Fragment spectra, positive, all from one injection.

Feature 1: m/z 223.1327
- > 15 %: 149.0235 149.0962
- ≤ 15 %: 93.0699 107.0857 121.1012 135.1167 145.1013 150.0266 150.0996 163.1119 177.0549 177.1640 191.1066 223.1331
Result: Low-mass fragments fit 121.1012 C9H13+. RT = 559 s

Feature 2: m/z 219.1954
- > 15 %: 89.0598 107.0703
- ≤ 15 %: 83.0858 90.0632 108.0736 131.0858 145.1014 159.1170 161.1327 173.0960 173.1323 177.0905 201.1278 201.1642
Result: Low-mass fragments fit 107.0703 C4H11O3+, 89.0598 C4H9O2+. Possible markers: 89.0598 (polyethylene glycol unit). RT = 570 s

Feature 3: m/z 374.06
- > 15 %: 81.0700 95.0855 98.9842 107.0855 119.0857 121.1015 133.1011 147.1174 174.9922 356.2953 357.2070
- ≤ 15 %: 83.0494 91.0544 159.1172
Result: Low-mass fragments fit 159.1172 C12H15+, 147.1174 C11H15+, 133.1011 C10H13+, 121.1015 C9H13+, 119.0857 C9H11+, 107.0855 C8H11+, 95.0855 C7H11+, 91.0544 C7H7+, 81.0700 C6H9+. RT = 564 s

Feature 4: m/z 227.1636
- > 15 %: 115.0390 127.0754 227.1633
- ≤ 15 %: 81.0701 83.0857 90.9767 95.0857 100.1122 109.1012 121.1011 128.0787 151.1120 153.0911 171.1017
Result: Low-mass fragments fit 115.0390 C5H7O3+. RT = 565 s

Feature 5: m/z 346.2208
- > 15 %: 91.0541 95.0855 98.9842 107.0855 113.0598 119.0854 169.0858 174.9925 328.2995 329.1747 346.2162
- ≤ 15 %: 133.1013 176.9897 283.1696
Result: Low-mass fragments fit 133.1013 C10H13+, 119.0854 C9H11+, 107.0855 C8H11+, 95.0855 C7H11+, 91.0541 C7H7+. Possible markers: 91.0541 (benzyl or tropylium). RT = 560 s

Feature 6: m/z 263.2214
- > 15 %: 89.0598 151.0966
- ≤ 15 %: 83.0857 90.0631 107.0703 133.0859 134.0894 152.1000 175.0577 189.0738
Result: Low-mass fragments fit 107.0703 C4H11O3+, 89.0598 C4H9O2+. Possible markers: 89.0598 (polyethylene glycol unit). RT = 568 s

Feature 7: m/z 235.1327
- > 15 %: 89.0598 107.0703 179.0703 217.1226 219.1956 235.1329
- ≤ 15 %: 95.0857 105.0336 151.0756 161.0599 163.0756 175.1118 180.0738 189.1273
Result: Low-mass fragments fit 107.0703 C4H11O3+, 95.0857 C7H11+, 89.0598 C4H9O2+. Possible markers: 89.0598 (polyethylene glycol unit). RT = 569 s

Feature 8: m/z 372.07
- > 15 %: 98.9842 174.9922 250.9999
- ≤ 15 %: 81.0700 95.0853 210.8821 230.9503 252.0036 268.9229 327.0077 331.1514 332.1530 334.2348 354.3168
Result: No confident match or formula. RT = 558 s

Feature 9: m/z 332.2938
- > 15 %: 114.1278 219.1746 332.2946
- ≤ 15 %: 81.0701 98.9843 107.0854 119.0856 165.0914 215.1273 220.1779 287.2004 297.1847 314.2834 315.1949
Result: Low-mass fragments fit 114.1278 C7H16N+, 81.0701 C6H9+. RT = 566 s

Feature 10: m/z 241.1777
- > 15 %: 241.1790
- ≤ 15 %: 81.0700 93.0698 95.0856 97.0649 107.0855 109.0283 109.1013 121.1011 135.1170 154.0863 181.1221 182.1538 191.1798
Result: Low-mass fragments fit 121.1011 C9H13+, 107.0855 C8H11+, 93.0698 C7H9+. RT = 570 s

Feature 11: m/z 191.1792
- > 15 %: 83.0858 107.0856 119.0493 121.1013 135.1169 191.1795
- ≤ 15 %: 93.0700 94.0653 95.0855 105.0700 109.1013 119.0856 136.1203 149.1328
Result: Low-mass fragments fit 149.1328 C11H17+, 135.1169 C10H15+, 121.1013 C9H13+, 119.0856 C9H11+, 109.1013 C8H13+, 107.0856 C8H11+, 105.0700 C8H9+, 95.0855 C7H11+, 93.0700 C7H9+, 83.0858 C6H11+. RT = 564 s

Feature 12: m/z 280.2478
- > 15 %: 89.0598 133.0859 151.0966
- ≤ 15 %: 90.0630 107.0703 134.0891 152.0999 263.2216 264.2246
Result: Low-mass fragments fit 107.0703 C4H11O3+. RT = 568 s

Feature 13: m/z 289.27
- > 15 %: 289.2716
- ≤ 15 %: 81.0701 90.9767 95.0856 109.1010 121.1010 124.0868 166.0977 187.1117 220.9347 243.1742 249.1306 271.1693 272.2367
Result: Low-mass fragments fit 81.0701 C6H9+. RT = 564 s

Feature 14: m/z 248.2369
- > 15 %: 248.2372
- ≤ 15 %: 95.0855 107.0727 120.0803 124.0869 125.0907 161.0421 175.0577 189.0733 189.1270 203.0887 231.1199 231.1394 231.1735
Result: Low-mass fragments fit 95.0855 C7H11+. RT = 558 s

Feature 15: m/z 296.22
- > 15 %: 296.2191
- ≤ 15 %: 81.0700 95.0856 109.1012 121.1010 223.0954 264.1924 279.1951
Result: Likely inorganic or metal-containing ion. This scan alone may not settle the call. Estimated probability 0.78. RT = 562 s

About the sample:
Source given for the study: environmental samples
Mass spectrometer: Q Exactive
Preparation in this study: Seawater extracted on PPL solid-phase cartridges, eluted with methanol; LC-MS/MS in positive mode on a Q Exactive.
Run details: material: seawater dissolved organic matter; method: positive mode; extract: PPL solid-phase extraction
Study: Marine DOM Hawaii K-Bay Survey
Tags: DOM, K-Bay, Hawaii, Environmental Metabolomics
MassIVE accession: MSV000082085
